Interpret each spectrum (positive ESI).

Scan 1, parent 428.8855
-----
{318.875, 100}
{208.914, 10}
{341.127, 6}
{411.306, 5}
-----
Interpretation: Reads as inorganic or metal-containing ion. This scan alone may not settle the call. tR 87.6 min.

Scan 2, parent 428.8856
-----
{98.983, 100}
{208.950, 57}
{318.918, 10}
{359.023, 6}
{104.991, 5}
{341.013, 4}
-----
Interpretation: Reads as inorganic or metal-containing ion. tR 90.0 min.

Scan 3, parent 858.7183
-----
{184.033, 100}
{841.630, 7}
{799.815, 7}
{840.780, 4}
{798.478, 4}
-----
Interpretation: Best ion formula, uncertain: C53H96NO7+. Much of the strong signal is not assigned to this ion. tR 89.3 min.

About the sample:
Organism: Homo sapiens
Mass spectrometer: LTQ Orbitrap Velos
Run details: time: 48 h; strain: Calu-3; method: lipidomics LC-MS/MS, positive mode, C18 column, LTQ Orbitrap Velos; material: cultured lung cells, lipid extract; treatment: pandemic H1N1 influenza virus (Cal04); extract: MPLEx chloroform/methanol, organic phase (lipids)
Data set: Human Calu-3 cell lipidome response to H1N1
